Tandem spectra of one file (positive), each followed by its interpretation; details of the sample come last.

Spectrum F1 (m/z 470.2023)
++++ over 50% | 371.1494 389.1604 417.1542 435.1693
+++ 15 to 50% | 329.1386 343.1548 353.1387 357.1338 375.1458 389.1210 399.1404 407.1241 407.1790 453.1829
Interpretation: Composition C22H32NO10+; not identified further. Estimated probability 0.99. Observed at 4.8 min.
Assigned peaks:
- m/z 329.1386 C19H21O5+
- m/z 343.1548 C20H23O5+
- m/z 353.1387 C21H21O5+
- m/z 357.1338 C20H21O6+
- m/z 371.1494 C21H23O6+ (CH9NO4 lost)
- m/z 389.1604 C21H25O7+ (CH7NO3 lost)
- m/z 407.1790 C17H29NO10+•
- m/z 417.1542 C22H25O8+ (2 H2O + NH3 lost)

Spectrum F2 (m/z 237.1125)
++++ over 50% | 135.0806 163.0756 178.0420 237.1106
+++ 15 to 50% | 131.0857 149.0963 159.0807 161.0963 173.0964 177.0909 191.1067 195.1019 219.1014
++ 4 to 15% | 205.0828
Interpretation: Mass differences fit H2O to 219.1014, C2H2O to 195.1019, CH2O2 to 191.1067, C2H4O2 to 177.0909. Small ions: 135.0806 C9H11O+. No confident formula. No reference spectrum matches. Observed at 4.8 min.

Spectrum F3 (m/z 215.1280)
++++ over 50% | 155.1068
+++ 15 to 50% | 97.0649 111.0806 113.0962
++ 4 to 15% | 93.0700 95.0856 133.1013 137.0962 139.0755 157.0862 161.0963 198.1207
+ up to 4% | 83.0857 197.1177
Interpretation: [M+H]+ of C11H18O4; best candidate, uncertain: 8,10-dioxoundecanoic acid, CC(=O)CC(=O)CCCCCCC(=O)O. Class: Keto acids and derivatives. Estimated probability 0.59. Observed at 4.9 min.
Assigned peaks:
- m/z 93.0700 C7H9+
- m/z 95.0856 C7H11+
- m/z 97.0649 C6H9O+
- m/z 111.0806 C7H11O+
- m/z 113.0962 C7H13O+
- m/z 137.0962 C9H13O+ (C2H6O3 lost)
- m/z 139.0755 C8H11O2+ (C3H8O2 lost)
- m/z 155.1068 C9H15O2+ (C2H4O2 lost)
- m/z 157.0862 C8H13O3+ (C3H6O lost)
- m/z 161.0963 C11H13O+ (3 H2O lost)
Candidates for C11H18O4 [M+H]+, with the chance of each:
- 8,10-dioxoundecanoic acid, CC(=O)CC(=O)CCCCCCC(=O)O, p=0.59
- 6,8-dioxononyl acetate, CC(=O)CC(=O)CCCCCOC(C)=O, p=0.03
- none of these, p=0.38

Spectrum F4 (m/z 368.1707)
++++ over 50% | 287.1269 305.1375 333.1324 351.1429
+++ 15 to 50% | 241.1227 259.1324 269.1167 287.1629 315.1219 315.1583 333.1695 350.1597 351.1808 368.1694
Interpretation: Composition C18H26NO7+; not identified further. Observed at 4.9 min.

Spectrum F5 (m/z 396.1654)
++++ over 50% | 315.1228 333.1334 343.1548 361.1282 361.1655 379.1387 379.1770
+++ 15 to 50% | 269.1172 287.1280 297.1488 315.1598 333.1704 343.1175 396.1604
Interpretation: C19H26NO8+; most likely C19H22O8 as [M+NH4]+. No structure assigned. Estimated probability 0.89. Observed at 4.9 min.
Assigned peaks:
- m/z 269.1172 C17H17O3+
- m/z 287.1280 C17H19O4+
- m/z 315.1228 C18H19O5+ (CH7NO3 lost)
- m/z 333.1334 C18H21O6+ (CH5NO2 lost)
- m/z 343.1175 C19H19O6+ (2 H2O + NH3 lost)
- m/z 361.1282 C19H21O7+ (H2O + NH3 lost)
- m/z 379.1387 C19H23O8+ (NH3 lost)

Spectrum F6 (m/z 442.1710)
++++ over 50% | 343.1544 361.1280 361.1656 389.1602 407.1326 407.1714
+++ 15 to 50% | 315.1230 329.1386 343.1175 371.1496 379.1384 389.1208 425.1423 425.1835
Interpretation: Composition C20H28NO10+; not identified further. Estimated probability 0.99. Observed at 5.0 min.
Assigned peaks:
- m/z 315.1230 C18H19O5+
- m/z 329.1386 C19H21O5+
- m/z 343.1175 C19H19O6+ (CH9NO4 lost)
- m/z 361.1280 C19H21O7+ (CH7NO3 lost)
- m/z 379.1384 C19H23O8+ (CH5NO2 lost)

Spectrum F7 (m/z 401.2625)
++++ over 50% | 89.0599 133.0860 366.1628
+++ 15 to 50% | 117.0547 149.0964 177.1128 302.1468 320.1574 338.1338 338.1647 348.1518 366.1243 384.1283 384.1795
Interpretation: Small ions: 117.0547 C5H9O3+, 89.0599 C4H9O2+. Possible markers: 89.0599 (polyethylene glycol unit). No confident formula. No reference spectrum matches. Observed at 5.0 min.

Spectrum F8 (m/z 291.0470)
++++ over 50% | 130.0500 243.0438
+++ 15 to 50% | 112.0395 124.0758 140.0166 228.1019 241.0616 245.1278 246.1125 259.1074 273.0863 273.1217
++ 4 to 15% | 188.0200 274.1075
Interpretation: Best ion formula, uncertain: C10H15N2O4S2+. This scan alone may not settle the call. Estimated probability 0.86. Observed at 5.0 min.
Assigned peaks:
- m/z 112.0395 C5H6NO2+
- m/z 124.0758 C7H10NO+
- m/z 130.0500 C5H8NO3+
- m/z 140.0166 C6H6NOS+
- m/z 188.0200 C7H10NOS2+
- m/z 243.0438 C9H11N2O4S+ (CH4S lost)

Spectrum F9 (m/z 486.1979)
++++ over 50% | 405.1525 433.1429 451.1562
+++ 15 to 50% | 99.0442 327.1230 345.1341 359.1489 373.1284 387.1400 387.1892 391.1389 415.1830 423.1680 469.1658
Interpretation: Composition C22H32NO11+; not identified further. Estimated probability 1.00. Observed at 5.0 min.
Assigned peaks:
- m/z 99.0442 C5H7O2+
- m/z 327.1230 C19H19O5+
- m/z 345.1341 C19H21O6+
- m/z 359.1489 C20H23O6+
- m/z 373.1284 C20H21O7+
- m/z 387.1892 C18H29NO8+•
- m/z 391.1389 C20H23O8+ (C2H9NO3 lost)
- m/z 415.1830 C19H29NO9+•

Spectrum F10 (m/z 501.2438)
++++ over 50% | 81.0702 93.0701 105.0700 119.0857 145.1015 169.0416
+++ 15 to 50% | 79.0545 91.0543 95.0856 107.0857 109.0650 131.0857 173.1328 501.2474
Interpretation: Best ion formula, uncertain: C23H37N2O10+. Another ion of the same compound would help confirm this. Estimated probability 0.59. Observed at 5.1 min.
Assigned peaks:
- m/z 79.0545 C6H7+
- m/z 81.0702 C6H9+
- m/z 91.0543 C7H7+
- m/z 93.0701 C7H9+
- m/z 95.0856 C7H11+
- m/z 105.0700 C8H9+
- m/z 107.0857 C8H11+
- m/z 109.0650 C7H9O+
- m/z 119.0857 C9H11+
- m/z 173.1328 C13H17+
- m/z 501.2474 precursor

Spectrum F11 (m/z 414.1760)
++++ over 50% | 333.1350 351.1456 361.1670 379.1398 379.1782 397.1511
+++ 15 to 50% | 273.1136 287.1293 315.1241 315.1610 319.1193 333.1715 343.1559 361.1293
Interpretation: C19H28NO9+; most likely C19H24O9 as [M+NH4]+. No structure assigned. Observed at 5.3 min.

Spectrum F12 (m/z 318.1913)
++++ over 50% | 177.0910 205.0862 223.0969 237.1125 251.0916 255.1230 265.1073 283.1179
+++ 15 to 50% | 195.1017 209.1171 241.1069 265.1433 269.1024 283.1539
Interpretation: C15H28NO6+; most likely C15H24O6 as [M+NH4]+. No structure assigned. Estimated probability 0.83. Observed at 5.3 min.
Assigned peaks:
- m/z 205.0862 C12H13O3+
- m/z 209.1171 C12H17O3+
- m/z 223.0969 C12H15O4+ (C3H13NO2 lost)
- m/z 237.1125 C13H17O4+ (C2H11NO2 lost)
- m/z 241.1069 C12H17O5+ (C3H11NO lost)
- m/z 255.1230 C13H19O5+ (C2H9NO lost)
- m/z 265.1433 C15H21O4+ (2 H2O + NH3 lost)
- m/z 283.1539 C15H23O5+ (H2O + NH3 lost)

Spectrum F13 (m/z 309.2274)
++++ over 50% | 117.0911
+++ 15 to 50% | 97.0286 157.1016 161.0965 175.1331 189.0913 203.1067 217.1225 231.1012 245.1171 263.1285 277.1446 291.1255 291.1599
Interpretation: C15H33O6+; most likely C15H32O6 as [M+H]+. No structure assigned. Some main peaks are unassigned, so the spectrum may be mixed. Observed at 5.4 min.

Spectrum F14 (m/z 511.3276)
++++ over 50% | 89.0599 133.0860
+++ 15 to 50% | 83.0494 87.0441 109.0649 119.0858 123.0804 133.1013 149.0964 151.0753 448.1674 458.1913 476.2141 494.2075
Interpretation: Small ions: 123.0804 C8H11O+, 119.0858 C9H11+, 109.0649 C7H9O+, 89.0599 C4H9O2+, 87.0441 C4H7O2+, 83.0494 C5H7O+. Possible markers: 89.0599 (polyethylene glycol unit). Candidate ion formulas, none certain: C28H47O8+ (72% of fragment height). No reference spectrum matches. Observed at 5.4 min.

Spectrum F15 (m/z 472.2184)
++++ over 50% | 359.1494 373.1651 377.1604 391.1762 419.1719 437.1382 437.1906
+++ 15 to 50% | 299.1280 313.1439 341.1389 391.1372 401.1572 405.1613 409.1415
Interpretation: C22H34NO10+; most likely C22H30O10 as [M+NH4]+. No structure assigned. Estimated probability 0.95. Observed at 5.5 min.
Assigned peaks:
- m/z 313.1439 C19H21O4+
- m/z 341.1389 C20H21O5+
- m/z 359.1494 C20H23O6+
- m/z 373.1651 C21H25O6+ (CH9NO4 lost)
- m/z 377.1604 C20H25O7+ (C2H9NO3 lost)
- m/z 391.1762 C21H27O7+ (CH7NO3 lost)

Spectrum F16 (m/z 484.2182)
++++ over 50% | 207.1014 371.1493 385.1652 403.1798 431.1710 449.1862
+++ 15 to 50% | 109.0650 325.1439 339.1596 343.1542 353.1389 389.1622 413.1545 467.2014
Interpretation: C23H34NO10+; most likely C23H30O10 as [M+NH4]+. No structure assigned. Estimated probability 0.87. Observed at 5.5 min.
Assigned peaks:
- m/z 109.0650 C7H9O+
- m/z 207.1014 C12H15O3+
- m/z 325.1439 C20H21O4+
- m/z 339.1596 C21H23O4+
- m/z 343.1542 C20H23O5+
- m/z 353.1389 C21H21O5+
- m/z 371.1493 C21H23O6+
- m/z 385.1652 C22H25O6+ (CH9NO4 lost)
- m/z 431.1710 C23H27O8+ (2 H2O + NH3 lost)

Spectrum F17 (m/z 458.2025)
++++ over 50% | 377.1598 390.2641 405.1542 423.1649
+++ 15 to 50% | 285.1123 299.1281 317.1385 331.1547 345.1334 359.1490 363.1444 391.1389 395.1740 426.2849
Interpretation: C21H32NO10+; most likely C21H28O10 as [M+NH4]+. No structure assigned. Estimated probability 0.95. Observed at 5.5 min.
Assigned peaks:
- m/z 299.1281 C18H19O4+
- m/z 317.1385 C18H21O5+
- m/z 331.1547 C19H23O5+
- m/z 345.1334 C19H21O6+
- m/z 359.1490 C20H23O6+ (CH9NO4 lost)
- m/z 363.1444 C19H23O7+ (C2H9NO3 lost)
- m/z 377.1598 C20H25O7+ (CH7NO3 lost)
- m/z 391.1389 C20H23O8+ (CH9NO2 lost)
- m/z 405.1542 C21H25O8+ (2 H2O + NH3 lost)
- m/z 423.1649 C21H27O9+ (H2O + NH3 lost)

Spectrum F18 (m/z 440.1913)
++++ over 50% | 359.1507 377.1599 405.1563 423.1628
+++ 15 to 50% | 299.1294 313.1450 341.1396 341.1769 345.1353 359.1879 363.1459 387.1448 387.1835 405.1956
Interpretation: Composition C21H30NO9+; not identified further. Observed at 5.5 min.

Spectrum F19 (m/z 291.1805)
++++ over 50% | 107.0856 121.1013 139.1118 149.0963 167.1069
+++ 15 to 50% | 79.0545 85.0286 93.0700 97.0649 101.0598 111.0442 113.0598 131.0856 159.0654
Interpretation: C14H27O6+; most likely C14H26O6 as [M+H]+. No structure assigned. Estimated probability 0.88. Observed at 5.6 min.
Assigned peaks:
- m/z 79.0545 C6H7+
- m/z 85.0286 C4H5O2+
- m/z 93.0700 C7H9+
- m/z 97.0649 C6H9O+
- m/z 101.0598 C5H9O2+
- m/z 107.0856 C8H11+
- m/z 111.0442 C6H7O2+
- m/z 113.0598 C6H9O2+
- m/z 139.1118 C9H15O+
- m/z 159.0654 C7H11O4+

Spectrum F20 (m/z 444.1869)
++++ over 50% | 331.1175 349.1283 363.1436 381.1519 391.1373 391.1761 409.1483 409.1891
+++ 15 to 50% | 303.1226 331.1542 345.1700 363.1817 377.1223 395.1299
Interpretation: C20H30NO10+; most likely C20H26O10 as [M+NH4]+. No structure assigned. Estimated probability 0.98. Observed at 5.6 min.
Assigned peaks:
- m/z 303.1226 C17H19O5+
- m/z 331.1175 C18H19O6+
- m/z 331.1542 C19H23O5+
- m/z 349.1283 C18H21O7+ (C2H9NO3 lost)
- m/z 363.1436 C19H23O7+ (CH7NO3 lost)

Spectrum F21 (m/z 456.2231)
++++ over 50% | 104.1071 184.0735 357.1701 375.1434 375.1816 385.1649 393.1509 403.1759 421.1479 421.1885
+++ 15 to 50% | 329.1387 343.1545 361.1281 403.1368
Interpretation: Small ions: 104.1071 C5H14NO+. Possible markers: 104.1071 (choline). No confident formula. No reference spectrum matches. Observed at 5.7 min.

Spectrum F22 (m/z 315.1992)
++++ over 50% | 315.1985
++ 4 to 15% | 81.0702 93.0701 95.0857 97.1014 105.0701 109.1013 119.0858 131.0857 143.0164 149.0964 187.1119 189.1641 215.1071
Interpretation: Small ions: 109.1013 C8H13+, 105.0701 C8H9+, 97.1014 C7H13+, 95.0857 C7H11+, 93.0701 C7H9+, 81.0702 C6H9+. Candidate ion formulas, none certain: C17H31O3S+ (85% of fragment height). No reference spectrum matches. Observed at 5.7 min.

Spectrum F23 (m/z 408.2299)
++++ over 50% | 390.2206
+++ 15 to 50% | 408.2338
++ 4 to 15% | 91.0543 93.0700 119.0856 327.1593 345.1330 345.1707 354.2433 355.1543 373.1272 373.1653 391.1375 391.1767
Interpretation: Mass differences fit H2O to 390.2206. Candidate ion formulas, none certain: C22H35NO4P+ (55% of fragment height). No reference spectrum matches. Observed at 5.7 min.

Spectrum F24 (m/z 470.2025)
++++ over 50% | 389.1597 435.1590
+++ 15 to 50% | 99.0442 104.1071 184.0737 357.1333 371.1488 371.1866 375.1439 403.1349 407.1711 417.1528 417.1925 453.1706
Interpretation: Small ions: 104.1071 C5H14NO+, 99.0442 C5H7O2+. Possible markers: 104.1071 (choline). No confident formula. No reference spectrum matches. Observed at 5.8 min.

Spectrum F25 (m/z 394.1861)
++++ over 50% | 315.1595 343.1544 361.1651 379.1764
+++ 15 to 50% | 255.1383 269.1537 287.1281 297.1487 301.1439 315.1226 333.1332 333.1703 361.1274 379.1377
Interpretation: Best ion formula, uncertain: C20H28NO7+. Estimated probability 0.80. Observed at 5.8 min.
Assigned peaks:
- m/z 255.1383 C17H19O2+
- m/z 269.1537 C18H21O2+
- m/z 287.1281 C17H19O4+
- m/z 297.1487 C19H21O3+ (CH7NO4 lost)
- m/z 301.1439 C18H21O4+ (C2H7NO3 lost)
- m/z 315.1226 C18H19O5+ (C2H9NO2 lost)
- m/z 315.1595 C19H23O4+ (CH5NO3 lost)
- m/z 333.1332 C18H21O6+ (C2H7NO lost)
- m/z 333.1703 C19H25O5+ (CH3NO2 lost)

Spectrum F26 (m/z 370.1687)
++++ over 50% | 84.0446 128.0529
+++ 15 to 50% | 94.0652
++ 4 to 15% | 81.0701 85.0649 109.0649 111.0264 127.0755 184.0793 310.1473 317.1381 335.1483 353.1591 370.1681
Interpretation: C18H28NO5S+; most likely C18H27NO5S as [M+H]+. No structure assigned. Estimated probability 0.81. Observed at 5.8 min.
Assigned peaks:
- m/z 81.0701 C6H9+
- m/z 84.0446 C4H6NO+
- m/z 85.0649 C5H9O+
- m/z 94.0652 C6H8N+
- m/z 109.0649 C7H9O+
- m/z 111.0264 C6H7S+
- m/z 127.0755 C7H11O2+
- m/z 128.0529 C6H10NS+
- m/z 184.0793 C9H14NOS+
- m/z 310.1473 C16H24NO3S+ (C2H4O2 lost)
- m/z 370.1681 precursor

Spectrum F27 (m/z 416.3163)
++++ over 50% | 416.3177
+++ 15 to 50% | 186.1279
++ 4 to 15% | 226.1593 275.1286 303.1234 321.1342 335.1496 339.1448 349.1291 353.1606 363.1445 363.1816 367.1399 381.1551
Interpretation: No confident formula. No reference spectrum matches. Observed at 5.8 min.

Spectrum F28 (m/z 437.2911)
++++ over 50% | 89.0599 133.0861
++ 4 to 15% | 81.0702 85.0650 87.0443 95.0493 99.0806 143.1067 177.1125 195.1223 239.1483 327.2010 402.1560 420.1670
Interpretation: Small ions: 143.1067 C8H15O2+, 99.0806 C6H11O+, 95.0493 C6H7O+, 89.0599 C4H9O2+, 87.0443 C4H7O2+, 81.0702 C6H9+. Possible markers: 89.0599 (polyethylene glycol unit). Candidate ion formulas, none certain: C25H41O6+ (76% of fragment height). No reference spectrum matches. Observed at 5.9 min.

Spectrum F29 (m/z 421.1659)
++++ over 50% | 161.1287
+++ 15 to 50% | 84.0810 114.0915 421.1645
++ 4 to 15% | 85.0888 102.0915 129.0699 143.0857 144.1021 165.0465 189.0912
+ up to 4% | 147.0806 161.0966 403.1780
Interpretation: Small ions: 161.1287 C7H17N2O2+, 144.1021 C7H14NO2+, 143.0857 C11H11+, 129.0699 C10H9+, 114.0915 C6H12NO+, 102.0915 C5H12NO+, 84.0810 C5H10N+. Possible markers: 84.0810 (lysine or pipecolate immonium). Candidate ion formulas, none certain: C23H27ClN2NaO2+ (97% of fragment height). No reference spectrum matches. Observed at 5.9 min.

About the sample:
Source given for the study: Ocean Environmental Samples
Mass spectrometer: Q Exactive
Study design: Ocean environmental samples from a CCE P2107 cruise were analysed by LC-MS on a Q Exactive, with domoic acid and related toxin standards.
Setting: ocean, CCE P2107 cruise
Method: Q Exactive
Title: 220420 CCEP2107JA EnvMetabOrbi
Accession: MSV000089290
